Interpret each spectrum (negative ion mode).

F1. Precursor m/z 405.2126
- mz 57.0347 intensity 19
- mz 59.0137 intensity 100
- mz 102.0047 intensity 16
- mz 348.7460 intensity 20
Tentative composition C19H33O9-. (p = 0.88) The spectrum may be mixed. tR 837 s. CE 30.

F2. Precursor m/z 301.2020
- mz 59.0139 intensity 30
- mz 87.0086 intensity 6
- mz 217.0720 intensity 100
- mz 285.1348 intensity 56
Tentative composition C16H29O5-. A better scan would help confirm this. The spectrum may be mixed. tR 837 s. CE 30.

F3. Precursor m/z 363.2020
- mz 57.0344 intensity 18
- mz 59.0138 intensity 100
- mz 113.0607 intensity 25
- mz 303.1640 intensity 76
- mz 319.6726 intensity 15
Ion formula C17H31O8-; adduct and structure open. A better scan would help confirm this. (p = 0.92) The spectrum may be mixed. tR 838 s. CE 30.

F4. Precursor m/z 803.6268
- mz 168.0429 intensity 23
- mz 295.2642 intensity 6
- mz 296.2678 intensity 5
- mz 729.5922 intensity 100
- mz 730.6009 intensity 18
Ion C44H88N2O8P-, likely [M+CH3COO]- of C42H85N2O6P; structure open. Likely class: Sphingolipids. (p = 0.74). tR 839 s. CE 30.

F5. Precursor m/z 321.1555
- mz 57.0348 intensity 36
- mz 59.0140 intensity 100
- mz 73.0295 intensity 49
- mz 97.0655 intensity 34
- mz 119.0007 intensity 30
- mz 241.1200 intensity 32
Tentative composition C14H25O8-. A better scan would help confirm this. (p = 0.89). tR 839 s. CE 30.

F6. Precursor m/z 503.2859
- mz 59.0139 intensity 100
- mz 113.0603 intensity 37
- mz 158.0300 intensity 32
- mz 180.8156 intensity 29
Tentative composition C25H43O10-. This ion alone may not settle the call. (p = 0.68) The spectrum may be mixed. tR 839 s. CE 30.

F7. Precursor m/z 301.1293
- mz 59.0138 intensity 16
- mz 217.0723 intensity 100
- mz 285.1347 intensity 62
Tentative composition C14H21O7-. A better scan would help confirm this. (p = 0.86) The spectrum may be mixed. tR 840 s. CE 30.

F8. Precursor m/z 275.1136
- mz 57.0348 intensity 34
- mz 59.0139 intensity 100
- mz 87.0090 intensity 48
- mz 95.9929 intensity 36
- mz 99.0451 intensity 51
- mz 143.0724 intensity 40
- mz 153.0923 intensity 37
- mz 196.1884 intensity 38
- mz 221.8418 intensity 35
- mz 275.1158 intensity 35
Mass differences fit C5H8O4 to 143.0724. Tentative composition C12H19O7-. A better scan would help confirm this. (p = 0.90) The spectrum may be mixed. tR 841 s. CE 30.

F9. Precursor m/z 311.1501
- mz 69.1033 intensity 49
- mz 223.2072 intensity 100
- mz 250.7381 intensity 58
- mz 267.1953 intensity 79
Tentative composition C16H23O6-. This ion alone may not settle the call. The spectrum may be mixed. tR 841 s. CE 30.

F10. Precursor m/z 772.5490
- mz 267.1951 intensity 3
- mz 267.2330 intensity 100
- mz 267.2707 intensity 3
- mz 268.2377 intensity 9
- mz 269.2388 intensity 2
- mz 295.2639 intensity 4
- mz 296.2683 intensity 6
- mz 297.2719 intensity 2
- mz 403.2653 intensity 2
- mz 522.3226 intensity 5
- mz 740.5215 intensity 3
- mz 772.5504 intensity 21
Fragments: 295.2639 C19H35O2-, 267.2330 C17H31O2-. Ion C42H79NO9P-, likely [M-H]- of C42H80NO9P; structure open. (p = 0.87). tR 841 s. CE 30.

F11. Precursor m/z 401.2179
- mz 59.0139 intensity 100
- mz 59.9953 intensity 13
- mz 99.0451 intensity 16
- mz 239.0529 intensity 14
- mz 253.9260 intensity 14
Tentative composition C20H33O8-. (p = 0.89) The spectrum may be mixed. tR 842 s. CE 30.

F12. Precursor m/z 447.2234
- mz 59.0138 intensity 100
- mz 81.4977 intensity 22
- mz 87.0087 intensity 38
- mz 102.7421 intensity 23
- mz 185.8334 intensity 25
Tentative composition C21H35O10-. (p = 0.89). tR 842 s. CE 30.

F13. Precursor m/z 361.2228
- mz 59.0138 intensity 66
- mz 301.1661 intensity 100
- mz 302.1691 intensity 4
Ion formula C18H33O7-; adduct and structure open. A better scan would help confirm this. (p = 0.92) The spectrum may be mixed. tR 842 s. CE 30.

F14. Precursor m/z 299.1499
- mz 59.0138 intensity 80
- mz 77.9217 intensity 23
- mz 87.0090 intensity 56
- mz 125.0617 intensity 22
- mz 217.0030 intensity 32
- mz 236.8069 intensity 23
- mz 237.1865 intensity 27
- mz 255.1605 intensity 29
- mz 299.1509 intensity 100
Mass differences fit CO2 to 255.1605. Ion formula C15H23O6-; adduct and structure open. A better scan would help confirm this. (p = 0.91) The spectrum may be mixed. tR 843 s. CE 30.

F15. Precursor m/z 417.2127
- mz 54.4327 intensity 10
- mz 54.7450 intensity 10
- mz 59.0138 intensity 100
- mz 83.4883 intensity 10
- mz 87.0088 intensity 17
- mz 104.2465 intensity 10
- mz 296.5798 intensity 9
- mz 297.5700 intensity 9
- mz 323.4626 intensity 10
Ion formula C20H33O9-; adduct and structure open. (p = 0.97) The spectrum may be mixed. tR 843 s. CE 30.

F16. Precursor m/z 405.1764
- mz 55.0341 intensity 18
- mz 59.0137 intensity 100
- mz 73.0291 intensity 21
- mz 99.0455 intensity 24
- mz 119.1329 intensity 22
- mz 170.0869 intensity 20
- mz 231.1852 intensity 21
Fragments: 99.0455 C5H7O2-, 73.0291 C3H5O2-, 59.0137 C2H3O2-. Tentative composition C18H29O10-. (p = 0.89) The spectrum may be mixed. tR 844 s. CE 30.

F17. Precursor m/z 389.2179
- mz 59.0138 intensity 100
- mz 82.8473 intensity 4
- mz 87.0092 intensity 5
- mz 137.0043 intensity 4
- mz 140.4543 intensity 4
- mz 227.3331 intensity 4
Tentative composition C19H33O8-. (p = 0.64) The spectrum may be mixed. tR 844 s. CE 30.

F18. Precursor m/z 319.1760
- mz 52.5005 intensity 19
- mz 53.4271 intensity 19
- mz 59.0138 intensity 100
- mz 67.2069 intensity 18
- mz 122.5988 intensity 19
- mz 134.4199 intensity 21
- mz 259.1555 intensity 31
Mass differences fit C2H4O2 to 259.1555. Assigned ions: 259.1555 C13H23O5-, 59.0138 C2H3O2-. Ion formula C15H27O7-; adduct and structure open. (p = 0.98) The spectrum may be mixed. tR 845 s. CE 30.

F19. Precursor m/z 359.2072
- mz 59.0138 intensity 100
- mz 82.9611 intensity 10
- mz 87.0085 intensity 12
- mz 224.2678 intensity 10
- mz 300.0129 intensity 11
Main product ions: 87.0085 C3H3O3-, 59.0138 C2H3O2-. Tentative composition C18H31O7-. (p = 0.88) The spectrum may be mixed. tR 845 s. CE 30.

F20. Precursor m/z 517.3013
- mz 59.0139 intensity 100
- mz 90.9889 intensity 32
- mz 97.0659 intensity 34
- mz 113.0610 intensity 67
Tentative composition C26H45O10-. This ion alone may not settle the call. (p = 0.56) The spectrum may be mixed. tR 845 s. CE 30.

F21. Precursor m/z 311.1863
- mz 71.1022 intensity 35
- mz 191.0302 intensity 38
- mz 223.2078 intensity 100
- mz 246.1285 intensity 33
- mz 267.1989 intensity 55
Ion C17H27O5-, likely [M-H]- of C17H28O5; structure open. The spectrum may be mixed. tR 845 s. CE 30.

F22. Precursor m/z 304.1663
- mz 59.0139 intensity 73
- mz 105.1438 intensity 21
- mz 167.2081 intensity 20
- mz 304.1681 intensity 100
Tentative composition C16H22N3O3-. (p = 0.60). tR 845 s. CE 30.

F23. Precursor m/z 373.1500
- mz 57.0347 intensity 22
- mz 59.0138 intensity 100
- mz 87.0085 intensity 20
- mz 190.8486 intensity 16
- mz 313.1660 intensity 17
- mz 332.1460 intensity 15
Ion formula C17H25O9-; adduct and structure open. A better scan would help confirm this. (p = 0.91) The spectrum may be mixed. tR 845 s. CE 30.

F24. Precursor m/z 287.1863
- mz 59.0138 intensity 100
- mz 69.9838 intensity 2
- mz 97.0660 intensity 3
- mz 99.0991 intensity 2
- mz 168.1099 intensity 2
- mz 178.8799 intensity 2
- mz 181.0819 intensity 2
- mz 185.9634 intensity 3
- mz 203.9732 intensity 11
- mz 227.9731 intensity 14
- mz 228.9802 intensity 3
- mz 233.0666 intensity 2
Tentative composition C15H27O5-. This ion alone may not settle the call. (p = 0.77) The spectrum may be mixed. tR 847 s. CE 30.

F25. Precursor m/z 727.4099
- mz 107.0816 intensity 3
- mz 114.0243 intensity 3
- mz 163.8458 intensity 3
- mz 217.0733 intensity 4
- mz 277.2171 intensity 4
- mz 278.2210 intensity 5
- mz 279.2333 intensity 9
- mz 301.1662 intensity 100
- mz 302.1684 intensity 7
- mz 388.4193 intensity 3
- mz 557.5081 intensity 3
Unknown. tR 847 s. CE 30.

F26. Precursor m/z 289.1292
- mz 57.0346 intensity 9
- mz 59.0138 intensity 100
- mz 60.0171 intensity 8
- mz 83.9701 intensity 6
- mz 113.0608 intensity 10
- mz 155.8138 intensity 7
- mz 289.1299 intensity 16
Tentative composition C13H21O7-. (p = 0.80) The spectrum may be mixed. tR 848 s. CE 30.

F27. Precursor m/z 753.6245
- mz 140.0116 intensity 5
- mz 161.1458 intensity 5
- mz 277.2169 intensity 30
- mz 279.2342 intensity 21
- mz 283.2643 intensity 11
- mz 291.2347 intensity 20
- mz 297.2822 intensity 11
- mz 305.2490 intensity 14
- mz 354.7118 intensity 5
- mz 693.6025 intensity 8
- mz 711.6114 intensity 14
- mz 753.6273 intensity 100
Mass differences fit C2H4O2 to 693.6025. Tentative composition C45H85O8-. tR 848 s. CE 30.

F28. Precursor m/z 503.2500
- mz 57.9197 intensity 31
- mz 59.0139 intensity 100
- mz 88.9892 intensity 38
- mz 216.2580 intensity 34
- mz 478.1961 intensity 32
Tentative composition C24H39O11-. This ion alone may not settle the call. The spectrum may be mixed. tR 848 s. CE 30.

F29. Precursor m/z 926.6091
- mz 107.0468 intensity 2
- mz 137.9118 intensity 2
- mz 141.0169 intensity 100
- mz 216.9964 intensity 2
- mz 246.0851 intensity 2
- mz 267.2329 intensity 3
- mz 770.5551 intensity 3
Tentative composition C48H90NNaO12P-. This ion alone may not settle the call. (p = 0.66). tR 849 s. CE 30.

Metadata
Sample origin: Caenorhabditis elegans
Instrument: Thermo Orbitrap ID-X Tribrid
Study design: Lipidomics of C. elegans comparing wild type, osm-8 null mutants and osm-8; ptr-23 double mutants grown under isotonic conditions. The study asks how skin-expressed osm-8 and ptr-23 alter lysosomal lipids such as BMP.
Sample: method: negative mode lipidomics, C18; genotype: osm-8(dr170) ptr-23(dr180) double mutant; medium: NGM plates with OP50, 51 mM NaCl; material: whole worms (day 1 adults); time: day 1 adult
Dataset: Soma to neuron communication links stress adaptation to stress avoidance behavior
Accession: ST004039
